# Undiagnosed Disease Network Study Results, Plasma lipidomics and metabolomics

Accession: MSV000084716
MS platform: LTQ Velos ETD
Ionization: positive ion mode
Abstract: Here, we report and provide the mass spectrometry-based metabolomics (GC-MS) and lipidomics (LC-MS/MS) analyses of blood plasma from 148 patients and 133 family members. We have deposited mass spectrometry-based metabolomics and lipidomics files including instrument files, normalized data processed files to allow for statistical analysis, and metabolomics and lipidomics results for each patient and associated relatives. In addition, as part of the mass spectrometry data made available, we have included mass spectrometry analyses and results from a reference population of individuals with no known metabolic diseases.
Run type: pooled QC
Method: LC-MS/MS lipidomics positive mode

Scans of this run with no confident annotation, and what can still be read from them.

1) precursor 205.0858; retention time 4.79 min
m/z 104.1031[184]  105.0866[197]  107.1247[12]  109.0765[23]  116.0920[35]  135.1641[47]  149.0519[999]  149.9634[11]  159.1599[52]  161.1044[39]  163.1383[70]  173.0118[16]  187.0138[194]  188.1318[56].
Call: Composition C12H13O3+; not identified further. This scan alone may not settle the call. Much of the strong signal is not assigned to this ion.

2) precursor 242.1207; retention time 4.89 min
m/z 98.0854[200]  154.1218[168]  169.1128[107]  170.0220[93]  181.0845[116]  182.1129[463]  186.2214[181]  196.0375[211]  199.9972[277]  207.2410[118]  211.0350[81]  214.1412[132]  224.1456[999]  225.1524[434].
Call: Ion formula probably C12H20NO2S+. This scan alone may not settle the call. Much of the strong signal is not assigned to this ion.

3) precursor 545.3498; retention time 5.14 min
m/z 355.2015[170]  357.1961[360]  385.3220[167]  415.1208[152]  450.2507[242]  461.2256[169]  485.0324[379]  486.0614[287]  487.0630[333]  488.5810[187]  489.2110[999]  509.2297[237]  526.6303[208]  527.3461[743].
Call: Ion formula probably C31H50N2O4P+. This ion alone may not settle the call. Much of the strong signal is not assigned to this ion.

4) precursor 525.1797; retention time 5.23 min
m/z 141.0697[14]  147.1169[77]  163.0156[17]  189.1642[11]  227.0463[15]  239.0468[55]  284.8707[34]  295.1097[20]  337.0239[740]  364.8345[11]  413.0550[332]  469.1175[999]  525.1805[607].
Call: Neutral losses: C4H8 to 469.1175. Ion C25H35O8P2+, likely [M+H]+ of C25H34O8P2; structure open. (p = 0.71).
Chance of each structure for C25H34O8P2 [M+H]+: CC(C)(C)c1ccc(OP2(=O)OCC3(CO2)COP(=O)(Oc2ccc(C(C)(C)C)cc2)OC3)cc1 (in silico): 0.12; CC(C)(C)c1ccccc1OP1(=O)OCC2(CO1)COP(=O)(Oc1ccccc1C(C)(C)C)OC2 (in silico): 0.05; other: 0.83

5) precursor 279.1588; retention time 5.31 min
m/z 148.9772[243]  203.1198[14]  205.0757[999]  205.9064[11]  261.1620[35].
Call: Composition C16H23O4+; not identified further. This scan alone may not settle the call. Much of the strong signal is not assigned to this ion.

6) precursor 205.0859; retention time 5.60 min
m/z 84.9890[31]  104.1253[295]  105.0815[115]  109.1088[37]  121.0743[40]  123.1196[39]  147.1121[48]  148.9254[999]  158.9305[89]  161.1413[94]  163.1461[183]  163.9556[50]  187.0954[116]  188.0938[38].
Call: Ion formula probably C12H13O3+. This scan alone may not settle the call. Much of the strong signal is not assigned to this ion.

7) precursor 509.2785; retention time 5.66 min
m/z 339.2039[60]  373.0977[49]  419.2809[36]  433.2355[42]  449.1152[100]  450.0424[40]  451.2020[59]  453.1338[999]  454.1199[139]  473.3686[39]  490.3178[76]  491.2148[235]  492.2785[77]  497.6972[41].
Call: Ion formula probably C29H43NaO4P+. This ion alone may not settle the call.

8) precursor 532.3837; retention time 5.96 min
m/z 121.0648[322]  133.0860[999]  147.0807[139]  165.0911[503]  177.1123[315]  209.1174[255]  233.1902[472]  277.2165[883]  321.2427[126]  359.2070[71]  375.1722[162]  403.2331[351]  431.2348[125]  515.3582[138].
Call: Neutral losses: NH3 to 515.3582. Likely CC(C)(C)CC(C)(C)c1ccc(OCCOCCOCCOCCOCCOCCOCCO)cc1 (C28H50O8, [M+NH4]+). Class: Benzene and substituted derivatives. (p = 0.73).
Chance of each structure for C28H50O8 [M+NH4]+: CC(C)(C)CC(C)(C)c1ccc(OCCOCCOCCOCCOCCOCCOCCO)cc1: 0.73; other: 0.27

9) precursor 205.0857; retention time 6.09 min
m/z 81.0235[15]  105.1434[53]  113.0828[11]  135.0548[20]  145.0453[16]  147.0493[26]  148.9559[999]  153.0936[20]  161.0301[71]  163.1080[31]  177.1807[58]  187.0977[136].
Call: Ion formula probably C12H13O3+. This scan alone may not settle the call. Much of the strong signal is not assigned to this ion.

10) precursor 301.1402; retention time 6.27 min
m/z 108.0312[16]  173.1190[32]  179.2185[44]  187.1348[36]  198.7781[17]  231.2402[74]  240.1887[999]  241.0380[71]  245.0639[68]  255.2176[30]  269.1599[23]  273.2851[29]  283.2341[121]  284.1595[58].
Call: Ion formula probably C16H22NaO4+. This ion alone may not settle the call. Much of the strong signal is not assigned to this ion.

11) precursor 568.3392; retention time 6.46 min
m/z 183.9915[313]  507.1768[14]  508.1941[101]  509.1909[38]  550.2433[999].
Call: Composition C30H51NO7P+; not identified further. This scan alone may not settle the call. Much of the strong signal is not assigned to this ion.

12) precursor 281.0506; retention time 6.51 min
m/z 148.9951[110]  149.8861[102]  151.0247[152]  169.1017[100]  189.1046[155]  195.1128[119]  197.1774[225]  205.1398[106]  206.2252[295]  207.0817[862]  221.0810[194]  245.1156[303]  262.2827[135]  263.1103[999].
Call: Formula: undetermined. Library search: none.

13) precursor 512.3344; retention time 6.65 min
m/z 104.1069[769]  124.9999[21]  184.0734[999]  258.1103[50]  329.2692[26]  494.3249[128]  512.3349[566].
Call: Neutral losses: H2O to 494.3249. A weak lead: LPC 16:0;O, C24H50NO8P, [M+H]+. (p = 0.97)

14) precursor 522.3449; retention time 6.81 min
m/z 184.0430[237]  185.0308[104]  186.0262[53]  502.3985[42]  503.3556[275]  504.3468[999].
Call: Ion formula probably C26H51NO7P+. What was isolated is the M+2 isotope of that ion.

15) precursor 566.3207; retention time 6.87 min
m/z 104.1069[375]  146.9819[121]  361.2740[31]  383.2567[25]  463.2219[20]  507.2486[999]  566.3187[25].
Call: Neutral losses: C3H9N to 507.2486. Likely the lipid LPC 20:4 (C28H50NO7P, [M+Na]+). (p = 0.89)

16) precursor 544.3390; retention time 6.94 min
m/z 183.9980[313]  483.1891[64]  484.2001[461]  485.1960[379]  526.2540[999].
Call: Composition C28H51NO7P+; not identified further. This scan alone may not settle the call. Much of the strong signal is not assigned to this ion.

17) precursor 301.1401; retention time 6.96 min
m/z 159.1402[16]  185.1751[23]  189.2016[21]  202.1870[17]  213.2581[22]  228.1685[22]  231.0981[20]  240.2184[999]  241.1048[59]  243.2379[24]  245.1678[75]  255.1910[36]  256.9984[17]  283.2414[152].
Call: Ion formula probably C16H22NaO4+. This scan alone may not settle the call. Much of the strong signal is not assigned to this ion.

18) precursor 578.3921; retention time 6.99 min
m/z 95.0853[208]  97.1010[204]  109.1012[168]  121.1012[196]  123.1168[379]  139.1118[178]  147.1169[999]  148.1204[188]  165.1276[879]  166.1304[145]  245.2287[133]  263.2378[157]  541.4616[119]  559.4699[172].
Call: By mass alone: 165.1276 C11H17O+, 147.1169 C11H15+, 139.1118 C9H15O+, 123.1168 C9H15+, 121.1012 C9H13+, 109.1012 C8H13+, 97.1010 C7H13+, 95.0853 C7H11+. Formula: undetermined. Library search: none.

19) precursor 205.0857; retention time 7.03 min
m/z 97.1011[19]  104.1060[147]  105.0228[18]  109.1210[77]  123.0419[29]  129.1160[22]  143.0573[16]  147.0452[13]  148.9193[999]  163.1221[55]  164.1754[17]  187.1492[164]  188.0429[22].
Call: Ion formula probably C12H13O3+. This scan alone may not settle the call. Much of the strong signal is not assigned to this ion.

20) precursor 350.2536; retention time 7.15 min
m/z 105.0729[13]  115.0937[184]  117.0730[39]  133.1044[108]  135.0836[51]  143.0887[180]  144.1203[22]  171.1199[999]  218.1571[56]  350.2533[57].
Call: Formula candidates: C18H40NOS2+, score 0.13. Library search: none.

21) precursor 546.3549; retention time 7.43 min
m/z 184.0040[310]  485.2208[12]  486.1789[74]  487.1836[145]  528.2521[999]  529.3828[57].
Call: Composition C28H53NO7P+; not identified further. This scan alone may not settle the call. Much of the strong signal is not assigned to this ion.

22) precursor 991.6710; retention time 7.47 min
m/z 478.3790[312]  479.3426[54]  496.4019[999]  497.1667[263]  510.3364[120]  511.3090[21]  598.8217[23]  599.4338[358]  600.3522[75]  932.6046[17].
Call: Composition C48H101N2O14P2+; not identified further. This scan alone may not settle the call. (p = 0.96)

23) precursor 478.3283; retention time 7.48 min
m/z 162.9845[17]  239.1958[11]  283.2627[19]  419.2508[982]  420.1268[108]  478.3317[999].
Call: Ion formula probably C24H49NO6P+. This scan alone may not settle the call. Much of the strong signal is not assigned to this ion.

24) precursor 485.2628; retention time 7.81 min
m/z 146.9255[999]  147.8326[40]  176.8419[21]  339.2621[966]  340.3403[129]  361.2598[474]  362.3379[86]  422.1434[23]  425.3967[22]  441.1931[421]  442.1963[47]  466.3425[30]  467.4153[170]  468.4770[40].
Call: Composition C23H43NaO7P+; not identified further. This scan alone may not settle the call.

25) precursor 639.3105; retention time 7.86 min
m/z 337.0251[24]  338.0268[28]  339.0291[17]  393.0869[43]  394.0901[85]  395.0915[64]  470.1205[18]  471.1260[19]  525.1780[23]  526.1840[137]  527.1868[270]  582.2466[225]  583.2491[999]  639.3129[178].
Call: Neutral losses: C4H8 to 583.2491. Formula candidates: C31H47N2O12+, score 0.12. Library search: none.

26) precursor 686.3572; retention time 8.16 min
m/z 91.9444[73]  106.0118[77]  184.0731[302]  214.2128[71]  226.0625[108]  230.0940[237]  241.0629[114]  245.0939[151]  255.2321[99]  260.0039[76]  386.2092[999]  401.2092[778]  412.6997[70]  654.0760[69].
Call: Formula candidates: C34H58NO9P2+, score 0.15. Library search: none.

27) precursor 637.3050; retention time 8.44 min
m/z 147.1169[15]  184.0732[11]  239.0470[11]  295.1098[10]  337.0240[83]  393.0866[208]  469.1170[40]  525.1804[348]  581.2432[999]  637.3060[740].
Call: Neutral losses: C4H8 to 581.2432. Formula candidates: C29H49O15+, score 0.86. Top candidate: [M+H]+ of C29H48O15. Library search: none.

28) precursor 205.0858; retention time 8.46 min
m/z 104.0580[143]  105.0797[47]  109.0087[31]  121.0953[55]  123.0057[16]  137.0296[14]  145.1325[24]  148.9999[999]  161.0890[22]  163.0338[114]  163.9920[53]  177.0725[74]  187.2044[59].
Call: Ion formula probably C12H13O3+. This scan alone may not settle the call. Much of the strong signal is not assigned to this ion.

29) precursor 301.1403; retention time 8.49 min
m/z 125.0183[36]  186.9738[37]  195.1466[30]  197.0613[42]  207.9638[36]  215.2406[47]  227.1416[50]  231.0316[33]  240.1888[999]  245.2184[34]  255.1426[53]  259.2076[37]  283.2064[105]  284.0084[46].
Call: Ion formula probably C16H22NaO4+. This scan alone may not settle the call. Much of the strong signal is not assigned to this ion.
